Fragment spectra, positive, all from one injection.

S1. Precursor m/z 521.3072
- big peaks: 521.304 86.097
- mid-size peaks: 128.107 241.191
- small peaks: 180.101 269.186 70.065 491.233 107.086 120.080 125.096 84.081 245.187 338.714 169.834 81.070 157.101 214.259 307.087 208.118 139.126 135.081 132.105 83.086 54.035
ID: By mass alone: 157.101 C12H13+, 135.081 C9H11O+, 128.107 C7H14NO+, 125.096 C8H13O+, 120.080 C8H10N+, 107.086 C8H11+, 86.097 C5H12N+, 84.081 C5H10N+, 83.086 C6H11+, 81.070 C6H9+, 70.065 C4H8N+. Commonly read as 86.097 (leucine or isoleucine immonium), though other structures fit. Candidate ion formulas, none certain: C24H45N2O10+ 0.15; C25H49N2O5S2+ 0.08. RT = 3.6 min

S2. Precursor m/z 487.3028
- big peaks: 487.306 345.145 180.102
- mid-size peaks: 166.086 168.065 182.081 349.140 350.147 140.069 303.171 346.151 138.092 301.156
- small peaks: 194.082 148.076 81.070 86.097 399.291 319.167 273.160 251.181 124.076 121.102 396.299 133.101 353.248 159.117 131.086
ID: By mass alone: 159.117 C12H15+, 138.092 C8H12NO+, 133.101 C10H13+, 131.086 C10H11+, 124.076 C7H10NO+, 121.102 C9H13+, 86.097 C5H12N+, 81.070 C6H9+. RT = 3.6 min

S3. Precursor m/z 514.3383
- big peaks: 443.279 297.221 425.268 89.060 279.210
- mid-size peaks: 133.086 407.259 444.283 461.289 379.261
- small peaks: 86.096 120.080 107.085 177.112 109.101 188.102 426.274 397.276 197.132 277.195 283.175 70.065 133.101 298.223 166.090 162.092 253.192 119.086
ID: C27H48NO8+; most likely C27H44O8 as [M+NH4]+. No structure assigned. RT = 3.6 min.
Peaks:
  461.289: C27H41O6+ loss of 2 H2O + NH3
  443.279: C27H39O5+ loss of H9NO3
  425.268: C27H37O4+ loss of H11NO4
  283.175: C12H27O7+
  279.210: C21H27+
  277.195: C21H25+
  197.132: C15H17+
  162.092: C10H12NO+
  133.101: C10H13+
  119.086: C9H11+
  109.101: C8H13+
  107.085: C8H11+

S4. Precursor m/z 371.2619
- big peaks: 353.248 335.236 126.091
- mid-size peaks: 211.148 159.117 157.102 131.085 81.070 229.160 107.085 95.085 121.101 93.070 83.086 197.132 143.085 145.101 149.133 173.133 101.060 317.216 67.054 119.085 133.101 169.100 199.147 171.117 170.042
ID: By mass alone: 171.117 C13H15+, 169.100 C13H13+, 159.117 C12H15+, 157.102 C12H13+, 149.133 C11H17+, 145.101 C11H13+, 143.085 C11H11+, 133.101 C10H13+, 131.085 C10H11+, 126.091 C7H12NO+, 121.101 C9H13+, 119.085 C9H11+, 107.085 C8H11+, 101.060 C5H9O2+, 95.085 C7H11+, 93.070 C7H9+, 83.086 C6H11+, 81.070 C6H9+, 67.054 C5H7+. RT = 3.6 min

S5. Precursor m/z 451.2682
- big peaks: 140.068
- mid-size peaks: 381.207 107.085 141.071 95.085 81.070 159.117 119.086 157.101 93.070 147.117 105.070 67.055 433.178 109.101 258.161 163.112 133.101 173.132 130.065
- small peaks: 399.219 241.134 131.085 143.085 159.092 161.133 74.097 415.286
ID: Tentative composition C25H39O7+. RT = 3.6 min.
Peaks:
  381.207: C24H29O4+ loss of CH10O3
  173.132: C13H17+
  163.112: C11H15O+
  161.133: C12H17+
  159.117: C12H15+
  157.101: C12H13+
  147.117: C11H15+
  143.085: C11H11+
  133.101: C10H13+
  131.085: C10H11+
  119.086: C9H11+
  109.101: C8H13+
  107.085: C8H11+
  105.070: C8H9+
  95.085: C7H11+
  93.070: C7H9+
  81.070: C6H9+
  67.055: C5H7+

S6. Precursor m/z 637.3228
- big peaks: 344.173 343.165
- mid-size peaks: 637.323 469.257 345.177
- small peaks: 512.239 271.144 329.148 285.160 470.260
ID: Tentative composition C34H45N4O8+. Another ion of the same compound would help confirm this. RT = 3.6 min.
Peaks:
  637.323: C34H45N4O8+ (precursor)
  512.239: C27H34N3O7+
  344.173: C19H24N2O4+•
  343.165: C19H23N2O4+
  271.144: C16H19N2O2+

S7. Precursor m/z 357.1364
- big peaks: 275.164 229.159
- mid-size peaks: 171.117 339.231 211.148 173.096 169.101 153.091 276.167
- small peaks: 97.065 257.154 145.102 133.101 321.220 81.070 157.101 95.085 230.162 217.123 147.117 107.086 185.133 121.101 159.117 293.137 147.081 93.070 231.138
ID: Candidate ion formulas, none certain: C17H25O6S+ 0.64. The first would be C17H24O6S as [M+H]+. Assuming C17H25O6S+: peaks explained: 275.164 C17H23O3+, 257.154 C17H21O2+, 229.159 C16H21O+, 211.148 C16H19+, 173.096 C12H13O+, 171.117 C13H15+, 169.101 C13H13+, 153.091 C9H13O2+, 145.102 C11H13+, 133.101 C10H13+, 97.065 C6H9O+. RT = 3.6 min

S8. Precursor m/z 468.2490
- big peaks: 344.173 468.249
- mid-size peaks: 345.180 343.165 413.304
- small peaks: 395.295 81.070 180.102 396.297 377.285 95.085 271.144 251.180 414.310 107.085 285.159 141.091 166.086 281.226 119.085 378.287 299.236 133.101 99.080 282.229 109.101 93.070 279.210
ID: Tentative composition C26H34N3O5+. May be an in-source fragment. RT = 3.6 min.
Peaks:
  468.249: C26H34N3O5+ (precursor)
  345.180: C19H25N2O4+
  344.173: C19H24N2O4+•
  343.165: C19H23N2O4+
  285.159: C17H21N2O2+
  281.226: C21H29+
  271.144: C16H19N2O2+
  251.180: C19H23+
  180.102: C10H14NO2+
  166.086: C9H12NO2+
  141.091: C8H13O2+
  107.085: C8H11+
  95.085: C7H11+
  81.070: C6H9+

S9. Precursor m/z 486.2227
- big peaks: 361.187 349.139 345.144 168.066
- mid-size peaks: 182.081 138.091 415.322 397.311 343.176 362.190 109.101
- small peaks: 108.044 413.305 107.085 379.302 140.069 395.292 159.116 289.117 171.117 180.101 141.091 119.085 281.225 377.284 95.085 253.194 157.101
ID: By mass alone: 171.117 C13H15+, 168.066 C8H10NO3+, 159.116 C12H15+, 138.091 C8H12NO+, 119.085 C9H11+, 109.101 C8H13+, 108.044 C6H6NO+, 107.085 C8H11+. Candidate ion formulas, none certain: C25H32N3O7+ 0.27. RT = 3.6 min

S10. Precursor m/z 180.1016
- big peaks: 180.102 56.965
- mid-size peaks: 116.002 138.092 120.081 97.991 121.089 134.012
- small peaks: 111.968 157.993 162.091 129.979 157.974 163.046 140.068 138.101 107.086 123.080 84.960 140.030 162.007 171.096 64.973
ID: Ion formula C10H14NO2+; adduct and structure open. RT = 3.6 min

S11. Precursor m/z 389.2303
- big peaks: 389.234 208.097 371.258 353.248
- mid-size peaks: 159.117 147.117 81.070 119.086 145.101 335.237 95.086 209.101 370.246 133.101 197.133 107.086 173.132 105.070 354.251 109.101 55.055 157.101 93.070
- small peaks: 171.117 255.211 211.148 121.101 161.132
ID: By mass alone: 173.132 C13H17+, 171.117 C13H15+, 161.132 C12H17+, 159.117 C12H15+, 157.101 C12H13+, 147.117 C11H15+, 145.101 C11H13+, 133.101 C10H13+, 121.101 C9H13+, 119.086 C9H11+, 109.101 C8H13+, 107.086 C8H11+, 105.070 C8H9+, 95.086 C7H11+, 93.070 C7H9+, 81.070 C6H9+, 55.055 C4H7+. RT = 3.6 min

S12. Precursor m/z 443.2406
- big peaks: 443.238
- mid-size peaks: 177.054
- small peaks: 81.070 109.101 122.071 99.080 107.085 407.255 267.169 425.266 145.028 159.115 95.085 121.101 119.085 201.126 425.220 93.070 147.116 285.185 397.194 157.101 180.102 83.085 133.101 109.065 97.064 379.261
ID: By mass alone: 157.101 C12H13+, 147.116 C11H15+, 133.101 C10H13+, 122.071 C6H8N3+, 121.101 C9H13+, 119.085 C9H11+, 109.101 C8H13+, 109.065 C7H9O+, 107.085 C8H11+, 95.085 C7H11+, 93.070 C7H9+, 83.085 C6H11+, 81.070 C6H9+. RT = 3.6 min

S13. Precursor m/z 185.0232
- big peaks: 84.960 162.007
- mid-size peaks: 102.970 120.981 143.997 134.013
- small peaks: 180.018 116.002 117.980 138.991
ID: Reads as calcium adduct ion (CaC5H9N2O3+). RT = 3.6 min

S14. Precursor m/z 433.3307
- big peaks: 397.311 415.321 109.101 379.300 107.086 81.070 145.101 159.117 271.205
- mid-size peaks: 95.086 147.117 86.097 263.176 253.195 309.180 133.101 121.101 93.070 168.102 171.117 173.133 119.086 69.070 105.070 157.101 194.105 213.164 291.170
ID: Neutral losses: H2O to 415.321, 2 H2O to 397.311, 3 H2O to 379.300. By mass alone: 173.133 C13H17+, 171.117 C13H15+, 159.117 C12H15+, 157.101 C12H13+, 147.117 C11H15+, 145.101 C11H13+, 133.101 C10H13+, 121.101 C9H13+, 119.086 C9H11+, 109.101 C8H13+, 107.086 C8H11+, 105.070 C8H9+, 95.086 C7H11+, 93.070 C7H9+, 86.097 C5H12N+, 81.070 C6H9+, 69.070 C5H9+. Commonly read as 86.097 (leucine or isoleucine immonium), though other structures fit. RT = 3.6 min

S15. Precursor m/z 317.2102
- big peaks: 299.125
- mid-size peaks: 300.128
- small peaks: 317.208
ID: Tentative composition C20H29O3+. Much of the strong signal is not assigned to this ion. RT = 3.7 min

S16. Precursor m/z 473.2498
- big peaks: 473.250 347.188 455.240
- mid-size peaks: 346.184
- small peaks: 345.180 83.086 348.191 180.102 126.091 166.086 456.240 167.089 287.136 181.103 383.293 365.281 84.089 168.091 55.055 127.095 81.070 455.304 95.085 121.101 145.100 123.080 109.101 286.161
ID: C25H38NaO7+; most likely C25H38O7 as [M+Na]+. No structure assigned. RT = 3.7 min

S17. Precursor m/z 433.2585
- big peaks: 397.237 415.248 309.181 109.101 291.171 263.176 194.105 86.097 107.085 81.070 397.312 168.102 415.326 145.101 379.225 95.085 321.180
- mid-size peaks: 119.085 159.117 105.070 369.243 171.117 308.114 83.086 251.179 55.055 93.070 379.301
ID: Neutral losses: H2O to 415.248, 2 H2O to 397.237, CH2O2 + H2O to 369.243. By mass alone: 171.117 C13H15+, 159.117 C12H15+, 145.101 C11H13+, 119.085 C9H11+, 109.101 C8H13+, 107.085 C8H11+, 105.070 C8H9+, 95.085 C7H11+, 93.070 C7H9+, 86.097 C5H12N+, 83.086 C6H11+, 81.070 C6H9+, 55.055 C4H7+. Commonly read as 86.097 (leucine or isoleucine immonium), though other structures fit. RT = 3.7 min

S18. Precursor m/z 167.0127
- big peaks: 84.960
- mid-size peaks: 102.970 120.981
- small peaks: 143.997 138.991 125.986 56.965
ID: Reads as inorganic or metal-containing ion. RT = 3.7 min

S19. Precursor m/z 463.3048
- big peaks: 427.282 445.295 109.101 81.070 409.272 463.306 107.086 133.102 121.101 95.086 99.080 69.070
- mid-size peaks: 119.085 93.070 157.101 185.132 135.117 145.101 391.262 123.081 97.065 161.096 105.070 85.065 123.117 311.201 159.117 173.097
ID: Ion formula C27H43O6+; adduct and structure open. RT = 3.7 min.
Peaks:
  463.306: C27H43O6+ (precursor)
  445.295: C27H41O5+ loss of H2O
  409.272: C27H37O3+ loss of 3 H2O
  391.262: C27H35O2+ loss of H8O4
  185.132: C14H17+
  173.097: C12H13O+
  161.096: C11H13O+
  159.117: C12H15+
  157.101: C12H13+
  145.101: C11H13+
  135.117: C10H15+
  133.102: C10H13+
  123.117: C9H15+
  123.081: C8H11O+
  121.101: C9H13+
  119.085: C9H11+
  109.101: C8H13+
  107.086: C8H11+
  105.070: C8H9+
  99.080: C6H11O+
  97.065: C6H9O+
  95.086: C7H11+
  93.070: C7H9+
  85.065: C5H9O+
  81.070: C6H9+
  69.070: C5H9+

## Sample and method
Species: Rattus norvegicus
Instrument: maXis
Preparation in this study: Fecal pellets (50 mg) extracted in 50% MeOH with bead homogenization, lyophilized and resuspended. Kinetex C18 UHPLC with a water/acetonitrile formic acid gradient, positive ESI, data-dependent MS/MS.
Run details: material: feces; method: C18 reverse-phase LC-MS/MS, positive polarity
Data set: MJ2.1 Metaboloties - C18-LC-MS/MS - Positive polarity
Keywords: MJ2.1 metabolites
MassIVE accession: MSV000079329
